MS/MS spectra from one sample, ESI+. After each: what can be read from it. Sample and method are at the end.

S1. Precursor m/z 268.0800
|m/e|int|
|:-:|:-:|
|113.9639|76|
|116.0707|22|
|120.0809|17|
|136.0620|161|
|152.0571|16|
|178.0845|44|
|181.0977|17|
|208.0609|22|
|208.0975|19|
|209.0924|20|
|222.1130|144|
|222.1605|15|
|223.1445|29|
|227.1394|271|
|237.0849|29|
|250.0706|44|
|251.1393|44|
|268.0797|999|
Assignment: Mass differences fit H2O to 250.0706. By mass alone: 136.0620 C5H6N5+, 116.0707 C5H10NO2+. Commonly read as 136.0620 (protonated adenine), though other structures fit. No formula scored well. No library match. Elutes at 0.7 min.

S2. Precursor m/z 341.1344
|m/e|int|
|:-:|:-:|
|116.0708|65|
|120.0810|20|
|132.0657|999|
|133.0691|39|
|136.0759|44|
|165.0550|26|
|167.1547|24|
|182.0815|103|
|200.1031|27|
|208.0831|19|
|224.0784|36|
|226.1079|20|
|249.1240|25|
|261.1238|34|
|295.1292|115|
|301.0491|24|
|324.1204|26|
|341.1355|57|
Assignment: Ion C15H21N2O7+, likely [M+H]+ of C15H20N2O7; structure open. Class: Carboxylic acids and derivatives. Elutes at 0.7 min.
Annotated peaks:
- 341.1355: C15H21N2O7+ precursor
- 295.1292: C14H19N2O5+ (CH2O2 lost)
- 182.0815: C9H12NO3+
- 136.0759: C8H10NO+
- 132.0657: C5H10NO3+
- 116.0708: C5H10NO2+

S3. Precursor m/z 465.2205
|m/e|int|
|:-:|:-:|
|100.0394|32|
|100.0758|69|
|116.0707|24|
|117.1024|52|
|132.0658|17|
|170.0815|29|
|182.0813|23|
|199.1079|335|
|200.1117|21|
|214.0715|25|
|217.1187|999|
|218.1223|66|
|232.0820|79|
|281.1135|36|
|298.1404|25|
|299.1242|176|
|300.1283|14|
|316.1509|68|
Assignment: By mass alone: 117.1024 C5H13N2O+, 100.0758 C5H10NO+. No formula scored well. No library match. Elutes at 0.9 min.

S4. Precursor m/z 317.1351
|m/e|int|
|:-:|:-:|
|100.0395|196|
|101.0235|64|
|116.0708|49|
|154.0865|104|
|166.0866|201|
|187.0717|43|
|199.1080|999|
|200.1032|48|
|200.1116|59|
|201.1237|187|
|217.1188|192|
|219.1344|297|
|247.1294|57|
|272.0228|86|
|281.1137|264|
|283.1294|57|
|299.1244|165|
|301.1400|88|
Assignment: Tentative composition C13H21N2O7+. Elutes at 1.2 min.
Annotated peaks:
- 299.1244: C13H19N2O6+ (H2O lost)
- 281.1137: C13H17N2O5+ (2 H2O lost)
- 247.1294: C10H19N2O5+ (C3H2O2 lost)
- 219.1344: C9H19N2O4+ (C4H2O3 lost)
- 217.1188: C9H17N2O4+
- 201.1237: C9H17N2O3+
- 199.1080: C9H15N2O3+
- 187.0717: C7H11N2O4+
- 166.0866: C9H12NO2+
- 154.0865: C8H12NO2+
- 116.0708: C5H10NO2+
- 101.0235: C4H5O3+
- 100.0395: C4H6NO2+

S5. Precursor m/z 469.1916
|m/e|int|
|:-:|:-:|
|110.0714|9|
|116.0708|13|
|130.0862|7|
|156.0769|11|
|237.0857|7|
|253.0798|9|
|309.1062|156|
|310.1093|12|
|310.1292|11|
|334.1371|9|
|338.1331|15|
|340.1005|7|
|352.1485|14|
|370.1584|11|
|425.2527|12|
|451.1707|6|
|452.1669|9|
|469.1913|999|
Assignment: Tentative composition C18H30N4NaO9+. Another ion of the same compound would help confirm this. Elutes at 1.3 min.
Annotated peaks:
- 469.1913: C18H30N4NaO9+ precursor
- 370.1584: C14H25N3NaO7+ (C4H5NO2 lost)
- 352.1485: C14H23N3NaO6+
- 340.1005: C13H19NNaO8+
- 338.1331: C13H21N3NaO6+
- 334.1371: C14H21N3NaO5+
- 310.1292: C15H20NO6+
- 309.1062: C12H18N2NaO6+
- 253.0798: C9H14N2NaO5+
- 237.0857: C9H14N2NaO4+
- 156.0769: C6H10N3O2+
- 130.0862: C6H12NO2+
- 116.0708: C5H10NO2+
- 110.0714: C5H8N3+

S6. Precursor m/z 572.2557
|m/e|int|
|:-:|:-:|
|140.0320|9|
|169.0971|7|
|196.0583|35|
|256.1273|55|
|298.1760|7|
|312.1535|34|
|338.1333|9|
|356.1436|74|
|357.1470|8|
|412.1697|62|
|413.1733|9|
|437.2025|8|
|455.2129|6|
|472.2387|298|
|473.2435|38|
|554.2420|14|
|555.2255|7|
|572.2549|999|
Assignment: Formula candidates: C31H39N3NaO4S+, score 0.09. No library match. Elutes at 1.5 min.

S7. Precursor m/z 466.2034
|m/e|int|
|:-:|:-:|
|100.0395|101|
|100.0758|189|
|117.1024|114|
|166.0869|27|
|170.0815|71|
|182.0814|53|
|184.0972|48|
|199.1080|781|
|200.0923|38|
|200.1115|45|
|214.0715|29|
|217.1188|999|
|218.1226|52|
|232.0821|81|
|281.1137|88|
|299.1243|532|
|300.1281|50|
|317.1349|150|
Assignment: By mass alone: 170.0815 C8H12NO3+, 117.1024 C5H13N2O+, 100.0758 C5H10NO+, 100.0395 C4H6NO2+. No formula scored well. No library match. Elutes at 1.5 min.

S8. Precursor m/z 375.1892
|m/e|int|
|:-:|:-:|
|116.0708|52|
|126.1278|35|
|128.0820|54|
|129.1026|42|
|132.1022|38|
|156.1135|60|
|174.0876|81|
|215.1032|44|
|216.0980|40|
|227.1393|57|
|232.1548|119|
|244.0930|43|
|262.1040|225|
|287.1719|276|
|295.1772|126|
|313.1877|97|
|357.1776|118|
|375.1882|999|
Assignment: Tentative composition C15H27N4O7+. This scan alone may not settle the call. Elutes at 1.7 min.
Annotated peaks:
- 375.1882: C15H27N4O7+ precursor
- 357.1776: C15H25N4O6+ (H2O lost)
- 313.1877: C14H25N4O4+ (CH2O3 lost)
- 295.1772: C14H23N4O3+ (CH4O4 lost)
- 287.1719: C12H23N4O4+ (C3H4O3 lost)
- 262.1040: C9H16N3O6+
- 244.0930: C9H14N3O5+
- 232.1548: C11H22NO4+
- 227.1393: C11H19N2O3+
- 216.0980: C8H14N3O4+
- 215.1032: C9H15N2O4+
- 174.0876: C6H12N3O3+
- 156.1135: C7H14N3O+
- 132.1022: C6H14NO2+
- 129.1026: C6H13N2O+
- 128.0820: C5H10N3O+
- 126.1278: C8H16N+
- 116.0708: C5H10NO2+

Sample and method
Sample origin: Chitinophaga sp. YR573
Acquired on: Q Exactive
Sample: medium: R2A; method: C18 reverse phase, positive mode, Q Exactive; extract: methanol-water (1:1); strain: Chitinophaga sp. YR573; material: culture supernatant
Title: Populus trees 153 microbial isolates
Repository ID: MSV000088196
